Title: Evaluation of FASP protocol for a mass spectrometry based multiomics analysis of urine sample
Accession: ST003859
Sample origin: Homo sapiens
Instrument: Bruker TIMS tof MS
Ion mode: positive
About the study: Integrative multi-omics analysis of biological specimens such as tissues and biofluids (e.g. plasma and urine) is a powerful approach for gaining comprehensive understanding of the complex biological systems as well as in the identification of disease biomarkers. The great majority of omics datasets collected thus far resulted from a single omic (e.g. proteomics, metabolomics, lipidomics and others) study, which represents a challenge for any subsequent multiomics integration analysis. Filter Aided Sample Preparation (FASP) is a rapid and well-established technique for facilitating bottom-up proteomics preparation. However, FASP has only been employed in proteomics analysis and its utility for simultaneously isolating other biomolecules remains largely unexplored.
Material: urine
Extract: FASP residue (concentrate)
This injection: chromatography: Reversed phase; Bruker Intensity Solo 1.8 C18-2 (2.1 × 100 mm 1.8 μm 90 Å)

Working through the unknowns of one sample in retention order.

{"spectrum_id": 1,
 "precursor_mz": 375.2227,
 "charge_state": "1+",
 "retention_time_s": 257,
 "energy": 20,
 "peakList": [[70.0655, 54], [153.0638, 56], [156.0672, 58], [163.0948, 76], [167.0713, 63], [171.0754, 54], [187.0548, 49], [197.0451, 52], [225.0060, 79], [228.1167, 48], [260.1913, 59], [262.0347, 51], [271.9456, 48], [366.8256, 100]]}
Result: By mass alone: 171.0754 C7H11N2O3+. No formula scored well. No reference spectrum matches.

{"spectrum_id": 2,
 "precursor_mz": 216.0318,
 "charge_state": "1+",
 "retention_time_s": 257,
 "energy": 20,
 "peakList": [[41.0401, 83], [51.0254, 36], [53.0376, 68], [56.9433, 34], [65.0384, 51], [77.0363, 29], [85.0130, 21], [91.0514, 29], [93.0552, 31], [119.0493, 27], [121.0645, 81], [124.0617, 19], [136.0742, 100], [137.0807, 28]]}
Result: Precursor loses SO3 to 136.0742. By mass alone: 121.0645 C8H9O+, 65.0384 C5H5+. No formula scored well. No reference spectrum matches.

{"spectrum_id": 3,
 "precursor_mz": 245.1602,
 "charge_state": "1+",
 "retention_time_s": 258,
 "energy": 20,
 "peakList": [[43.0537, 35, "C3H7+"], [44.0480, 32], [55.0547, 53, "C4H7+"], [56.0515, 28], [57.0440, 80, "C2H5N2+"], [70.0656, 100, "C4H8N+"], [71.0487, 39, "C4H7O+"], [71.0610, 99, "C3H7N2+"], [72.0447, 61, "C3H6NO+"], [157.0979, 27], [158.0810, 78, "C7H12NO3+ (C3H9N3 lost)"], [172.1065, 33, "C7H14N3O2+ (C3H7NO lost)"], [203.1498, 51, "C8H19N4O2+ (C2H2O lost)"], [245.1612, 53, "precursor"]]}
Result: Ion formula probably C10H21N4O3+. Class: Carboxylic acids and derivatives.
